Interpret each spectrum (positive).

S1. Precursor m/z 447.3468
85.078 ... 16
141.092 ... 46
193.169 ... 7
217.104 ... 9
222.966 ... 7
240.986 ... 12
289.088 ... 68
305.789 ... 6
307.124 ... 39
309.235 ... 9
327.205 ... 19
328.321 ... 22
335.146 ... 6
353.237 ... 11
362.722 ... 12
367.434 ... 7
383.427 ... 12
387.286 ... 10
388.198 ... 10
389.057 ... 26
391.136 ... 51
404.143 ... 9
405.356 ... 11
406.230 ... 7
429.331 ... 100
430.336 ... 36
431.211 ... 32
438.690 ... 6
Tentative composition C28H47O4+. Retention 768 s.

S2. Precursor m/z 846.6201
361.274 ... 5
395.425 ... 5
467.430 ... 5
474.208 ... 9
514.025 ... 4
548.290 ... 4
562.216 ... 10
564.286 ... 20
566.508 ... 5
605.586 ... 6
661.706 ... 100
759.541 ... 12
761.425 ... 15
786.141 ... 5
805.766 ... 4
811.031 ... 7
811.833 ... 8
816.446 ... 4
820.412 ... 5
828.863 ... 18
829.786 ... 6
Tentative composition C46H89NO10P+. A better scan would help confirm this. Some main peaks are unassigned, so the spectrum may be mixed. Retention 774 s.

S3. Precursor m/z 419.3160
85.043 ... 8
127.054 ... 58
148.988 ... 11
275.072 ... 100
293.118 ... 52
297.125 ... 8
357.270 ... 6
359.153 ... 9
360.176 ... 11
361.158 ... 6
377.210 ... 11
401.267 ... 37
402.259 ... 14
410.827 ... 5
Tentative composition C26H43O4+. A better scan would help confirm this. Some main peaks are unassigned, so the spectrum may be mixed. Retention 781 s.

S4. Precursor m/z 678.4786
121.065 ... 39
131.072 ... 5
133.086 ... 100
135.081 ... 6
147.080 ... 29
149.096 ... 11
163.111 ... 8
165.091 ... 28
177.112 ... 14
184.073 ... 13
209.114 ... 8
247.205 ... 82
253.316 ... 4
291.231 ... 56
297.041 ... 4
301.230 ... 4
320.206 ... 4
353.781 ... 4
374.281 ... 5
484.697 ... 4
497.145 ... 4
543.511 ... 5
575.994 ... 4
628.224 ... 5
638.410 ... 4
[M+NH4]+ of C35H64O11; a weak lead is CCCCCCCCCc1ccc(OCCOCCOCCOCCOCCOCCOCCOCCOCCOCCO)cc1 or something close to it. Likely class: Phenol ethers. Estimated probability 0.52. Retention 788 s.
Candidates for C35H64O11 [M+NH4]+, with the chance of each: CCCCCCCCCc1ccc(OCCOCCOCCOCCOCCOCCOCCOCCOCCOCCO)cc1: 17%; CC(C)CC(C)CC(C)c1ccc(OCCOCCOCCOCCOCCOCCOCCOCCOCCOCCO)cc1: 6%; CCC(C)CCC(CC)c1ccc(OCCOCCOCCOCCOCCOCCOCCOCCOCCOCCO)cc1: 6%; CCCCCCC(C)(C)c1ccc(OCCOCCOCCOCCOCCOCCOCCOCCOCCOCCO)cc1: 4%; CC(C)CCCCCCc1ccc(OCCOCCOCCOCCOCCOCCOCCOCCOCCOCCO)cc1: 3%; none of these: 64%
Peak formulas, by exact mass: 320.206 C15H30NO6+; 291.231 C19H31O2+; 247.205 C17H27O+; 184.073 C9H12O4+•; 177.112 C8H17O4+; 165.091 C10H13O2+; 163.111 C11H15O+; 149.096 C10H13O+; 147.080 C10H11O+; 135.081 C9H11O+; 133.086 C6H13O3+; 121.065 C8H9O+

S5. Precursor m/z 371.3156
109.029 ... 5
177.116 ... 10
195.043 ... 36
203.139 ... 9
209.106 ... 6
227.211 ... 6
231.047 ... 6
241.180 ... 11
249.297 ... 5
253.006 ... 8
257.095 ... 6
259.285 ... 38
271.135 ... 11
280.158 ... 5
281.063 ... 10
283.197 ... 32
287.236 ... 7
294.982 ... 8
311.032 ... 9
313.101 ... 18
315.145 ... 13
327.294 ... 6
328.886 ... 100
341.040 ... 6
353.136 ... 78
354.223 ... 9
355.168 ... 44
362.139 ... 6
Tentative composition C22H43O4+. Retention 790 s.

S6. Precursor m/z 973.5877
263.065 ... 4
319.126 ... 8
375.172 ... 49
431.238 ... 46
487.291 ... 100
Tentative composition C58H87O8P2+. A better scan would help confirm this. Estimated probability 0.82. Retention 800 s.
Candidates for C29H43O4P [2M+H]+, with the chance of each: CC(C)(C)c1cc2c(c(C(C)(C)C)c1)OP(=O)(O)Oc1c(cc(C(C)(C)C)cc1C(C)(C)C)C2: 30%; none of these: 70%
Peak formulas, by exact mass: 431.238 C32H31O+; 375.172 C21H28O4P+

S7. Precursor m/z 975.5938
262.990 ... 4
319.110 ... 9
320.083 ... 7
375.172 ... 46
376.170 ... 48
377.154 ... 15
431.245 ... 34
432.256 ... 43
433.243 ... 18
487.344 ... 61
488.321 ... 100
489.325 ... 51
Tentative composition C58H87O8P2+. The selected precursor is its M+2 isotope peak. Estimated probability 0.67. Retention 806 s.

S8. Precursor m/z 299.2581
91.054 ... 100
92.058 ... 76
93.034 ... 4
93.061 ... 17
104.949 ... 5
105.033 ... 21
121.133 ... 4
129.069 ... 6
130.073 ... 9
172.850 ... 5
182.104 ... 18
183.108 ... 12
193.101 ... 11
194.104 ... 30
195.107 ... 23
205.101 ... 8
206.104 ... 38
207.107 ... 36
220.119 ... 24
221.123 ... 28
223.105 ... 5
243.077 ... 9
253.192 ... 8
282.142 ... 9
Tentative composition C18H35O3+. This ion alone may not settle the call. Some main peaks are unassigned, so the spectrum may be mixed. Retention 823 s.

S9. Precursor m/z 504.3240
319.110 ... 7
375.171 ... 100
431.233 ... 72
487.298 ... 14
Tentative composition C29H47NO4P+. Estimated probability 0.59. Retention 827 s.
Candidates for C29H43O4P [M+NH4]+, with the chance of each: CC(C)(C)c1cc2c(c(C(C)(C)C)c1)OP(=O)(O)Oc1c(cc(C(C)(C)C)cc1C(C)(C)C)C2: 38%; none of these: 62%
Peak formulas, by exact mass: 487.298 C29H44O4P+ loss of NH3; 431.233 C25H36O4P+ loss of C4H11N; 375.171 C21H28O4P+; 319.110 C17H20O4P+

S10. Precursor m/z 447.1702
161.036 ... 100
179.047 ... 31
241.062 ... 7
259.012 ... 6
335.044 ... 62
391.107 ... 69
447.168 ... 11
Precursor loses C4H8 to 391.107. Formula candidates: C20H33O7P2+ (score 0.30, explains 100%). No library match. Retention 828 s.

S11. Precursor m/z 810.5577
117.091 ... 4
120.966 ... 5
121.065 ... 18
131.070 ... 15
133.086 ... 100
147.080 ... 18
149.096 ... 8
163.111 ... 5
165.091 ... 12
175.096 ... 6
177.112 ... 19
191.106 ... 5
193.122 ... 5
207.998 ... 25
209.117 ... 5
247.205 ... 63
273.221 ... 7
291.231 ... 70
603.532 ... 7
[M+NH4]+ of C41H76O14; a weak lead is CCCCCCCCCc1ccc(OCCOCCOCCOCCOCCOCCOCCOCCOCCOCCOCCOCCOCCO)cc1 or something close to it. Likely class: Phenol ethers. Estimated probability 0.52. Retention 833 s.
Candidates for C41H76O14 [M+NH4]+, with the chance of each: CCCCCCCCCc1ccc(OCCOCCOCCOCCOCCOCCOCCOCCOCCOCCOCCOCCOCCO)cc1: 38%; CCC(C)CCC(CC)c1ccc(OCCOCCOCCOCCOCCOCCOCCOCCOCCOCCOCCOCCOCCO)cc1: 6%; CCCCCCC(C)(C)c1ccc(OCCOCCOCCOCCOCCOCCOCCOCCOCCOCCOCCOCCOCCO)cc1: 5%; CCCCCC(C)(CC)c1ccc(OCCOCCOCCOCCOCCOCCOCCOCCOCCOCCOCCOCCOCCO)cc1: 4%; none of these: 47%
Peak formulas, by exact mass: 603.532 C39H71O4+; 291.231 C19H31O2+; 273.221 C19H29O+; 247.205 C17H27O+; 209.117 C12H17O3+; 193.122 C12H17O2+; 191.106 C12H15O2+; 177.112 C8H17O4+; 175.096 C8H15O4+; 165.091 C10H13O2+; 163.111 C11H15O+; 149.096 C10H13O+; 147.080 C10H11O+; 133.086 C6H13O3+; 131.070 C6H11O3+; 121.065 C8H9O+; 117.091 C6H13O2+

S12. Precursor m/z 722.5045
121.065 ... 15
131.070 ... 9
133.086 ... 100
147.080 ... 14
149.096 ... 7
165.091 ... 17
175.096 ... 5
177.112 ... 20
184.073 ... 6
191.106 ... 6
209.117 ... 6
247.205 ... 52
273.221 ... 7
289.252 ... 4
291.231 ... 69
[M+NH4]+ of C37H68O12; a weak lead is CCCCCCCCCc1ccc(OCCOCCOCCOCCOCCOCCOCCOCCOCCOCCOCCO)cc1 or something close to it. Likely class: Phenol ethers. Estimated probability 0.53. Retention 836 s.
Candidates for C37H68O12 [M+NH4]+, with the chance of each: CCCCCCCCCc1ccc(OCCOCCOCCOCCOCCOCCOCCOCCOCCOCCOCCO)cc1: 34%; CCCCCCC(C)(C)c1ccc(OCCOCCOCCOCCOCCOCCOCCOCCOCCOCCOCCO)cc1: 5%; CCC(C)CCC(CC)c1ccc(OCCOCCOCCOCCOCCOCCOCCOCCOCCOCCOCCO)cc1: 5%; CCCCCC(C)(CC)c1ccc(OCCOCCOCCOCCOCCOCCOCCOCCOCCOCCOCCO)cc1: 4%; none of these: 52%
Peak formulas, by exact mass: 291.231 C19H31O2+; 289.252 C20H33O+; 273.221 C19H29O+; 247.205 C17H27O+; 209.117 C12H17O3+; 191.106 C12H15O2+; 177.112 C8H17O4+; 175.096 C8H15O4+; 165.091 C10H13O2+; 149.096 C10H13O+; 147.080 C10H11O+; 133.086 C6H13O3+; 131.070 C6H11O3+; 121.065 C8H9O+

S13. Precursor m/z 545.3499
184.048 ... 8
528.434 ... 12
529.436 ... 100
Tentative composition C31H50N2O4P+. This ion alone may not settle the call. Some main peaks are unassigned, so the spectrum may be mixed. Retention 841 s.

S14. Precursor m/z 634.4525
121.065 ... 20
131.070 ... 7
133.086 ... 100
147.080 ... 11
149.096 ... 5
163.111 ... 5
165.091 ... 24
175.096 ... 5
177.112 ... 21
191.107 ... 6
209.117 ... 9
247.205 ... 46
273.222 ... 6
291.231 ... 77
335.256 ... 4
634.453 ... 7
Tentatively Nonoxynol-9, CCCCCCCCCc1ccc(OCCOCCOCCOCCOCCOCCOCCOCCOCCO)cc1 (C33H60O10, [M+NH4]+). Likely class: Phenol ethers. Estimated probability 0.52. Retention 843 s.
Candidates for C33H60O10 [M+NH4]+, with the chance of each: Nonoxynol-9, CCCCCCCCCc1ccc(OCCOCCOCCOCCOCCOCCOCCOCCOCCO)cc1: 52%; CCC(C)CCC(CC)c1ccc(OCCOCCOCCOCCOCCOCCOCCOCCOCCO)cc1: 7%; CCC(C)CC(C)(CC)c1ccc(OCCOCCOCCOCCOCCOCCOCCOCCOCCO)cc1: 6%; CCCCCCC(C)(C)c1ccc(OCCOCCOCCOCCOCCOCCOCCOCCOCCO)cc1: 5%; none of these: 30%
Peak formulas, by exact mass: 634.453 C33H64NO10+ precursor; 291.231 C19H31O2+; 273.222 C19H29O+; 247.205 C17H27O+; 209.117 C12H17O3+; 191.107 C12H15O2+; 177.112 C8H17O4+; 175.096 C8H15O4+; 165.091 C10H13O2+; 163.111 C11H15O+; 149.096 C10H13O+; 147.080 C10H11O+; 133.086 C6H13O3+; 131.070 C6H11O3+; 121.065 C8H9O+

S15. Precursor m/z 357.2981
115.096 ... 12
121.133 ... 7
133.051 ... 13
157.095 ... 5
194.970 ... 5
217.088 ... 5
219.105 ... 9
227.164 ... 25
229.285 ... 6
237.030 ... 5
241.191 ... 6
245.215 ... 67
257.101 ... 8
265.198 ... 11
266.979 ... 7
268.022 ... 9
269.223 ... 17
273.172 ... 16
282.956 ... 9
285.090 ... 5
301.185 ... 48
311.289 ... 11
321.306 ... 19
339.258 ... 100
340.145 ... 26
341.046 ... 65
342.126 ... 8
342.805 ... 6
Tentative composition C21H41O4+. A better scan would help confirm this. Some main peaks are unassigned, so the spectrum may be mixed. Retention 846 s.

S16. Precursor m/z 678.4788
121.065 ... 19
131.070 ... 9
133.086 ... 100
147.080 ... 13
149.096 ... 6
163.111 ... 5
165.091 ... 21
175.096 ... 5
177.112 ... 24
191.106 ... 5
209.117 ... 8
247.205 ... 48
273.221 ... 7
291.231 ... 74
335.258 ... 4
[M+NH4]+ of C35H64O11; a weak lead is CCCCCCCCCc1ccc(OCCOCCOCCOCCOCCOCCOCCOCCOCCOCCO)cc1 or something close to it. Likely class: Phenol ethers. Estimated probability 0.53. Retention 849 s.
Candidates for C35H64O11 [M+NH4]+, with the chance of each: CCCCCCCCCc1ccc(OCCOCCOCCOCCOCCOCCOCCOCCOCCOCCO)cc1: 27%; CC(C)CC(C)CC(C)c1ccc(OCCOCCOCCOCCOCCOCCOCCOCCOCCOCCO)cc1: 6%; CCC(C)CCC(CC)c1ccc(OCCOCCOCCOCCOCCOCCOCCOCCOCCOCCO)cc1: 6%; CCCCCCC(C)(C)c1ccc(OCCOCCOCCOCCOCCOCCOCCOCCOCCOCCO)cc1: 4%; CC(C)CCCCCCc1ccc(OCCOCCOCCOCCOCCOCCOCCOCCOCCOCCO)cc1: 3%; none of these: 54%
Peak formulas, by exact mass: 335.258 C21H35O3+; 291.231 C19H31O2+; 273.221 C19H29O+; 247.205 C17H27O+; 209.117 C12H17O3+; 191.106 C12H15O2+; 177.112 C8H17O4+; 175.096 C8H15O4+; 165.091 C10H13O2+; 163.111 C11H15O+; 149.096 C10H13O+; 147.080 C10H11O+; 133.086 C6H13O3+; 131.070 C6H11O3+; 121.065 C8H9O+

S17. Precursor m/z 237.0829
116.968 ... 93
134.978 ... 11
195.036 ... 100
Probably not a sample metabolite as such: calcium adduct ion, CaC8H21O3S+. Estimated probability 0.93. Retention 852 s.

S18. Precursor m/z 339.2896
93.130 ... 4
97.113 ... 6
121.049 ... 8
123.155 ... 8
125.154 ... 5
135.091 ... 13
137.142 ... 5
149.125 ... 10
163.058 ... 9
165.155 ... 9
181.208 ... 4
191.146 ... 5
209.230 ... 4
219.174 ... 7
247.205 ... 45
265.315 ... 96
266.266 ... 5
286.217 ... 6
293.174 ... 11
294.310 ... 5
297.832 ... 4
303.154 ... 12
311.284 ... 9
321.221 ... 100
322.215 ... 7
Ion formula C21H39O3+; adduct and structure open. A better scan would help confirm this. Some main peaks are unassigned, so the spectrum may be mixed. Retention 854 s.

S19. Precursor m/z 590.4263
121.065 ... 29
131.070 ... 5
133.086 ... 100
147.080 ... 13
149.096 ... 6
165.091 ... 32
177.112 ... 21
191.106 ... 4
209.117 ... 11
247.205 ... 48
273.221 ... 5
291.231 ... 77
[M+NH4]+ of C31H56O9; a weak lead is CCCCCCCCCc1ccc(OCCOCCOCCOCCOCCOCCOCCOCCO)cc1 or something close to it. Estimated probability 0.52. Retention 866 s.
Candidates for C31H56O9 [M+NH4]+, with the chance of each: CCCCCCCCCc1ccc(OCCOCCOCCOCCOCCOCCOCCOCCO)cc1: 32%; CCCCCCC(C)(C)c1ccc(OCCOCCOCCOCCOCCOCCOCCOCCO)cc1: 6%; CCC(C)CCC(CC)c1ccc(OCCOCCOCCOCCOCCOCCOCCOCCO)cc1: 4%; CCCCC(CCCC)c1ccc(OCCOCCOCCOCCOCCOCCOCCOCCO)cc1: 4%; CCCCCC(C)(CC)c1ccc(OCCOCCOCCOCCOCCOCCOCCOCCO)cc1: 3%; none of these: 51%
Peak formulas, by exact mass: 291.231 C19H31O2+; 273.221 C19H29O+; 247.205 C17H27O+; 209.117 C12H17O3+; 191.106 C12H15O2+; 165.091 C10H13O2+; 149.096 C10H13O+; 147.080 C10H11O+; 131.070 C6H11O3+; 121.065 C8H9O+

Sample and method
Source: Homo sapiens
MS platform: LTQ Orbitrap Velos
Sample: treatment: mock infection; strain: Calu-3; material: cultured lung cells, lipid extract; method: lipidomics LC-MS/MS, positive mode, C18 column, LTQ Orbitrap Velos; time: 0 h; extract: MPLEx chloroform/methanol, organic phase (lipids)
Study: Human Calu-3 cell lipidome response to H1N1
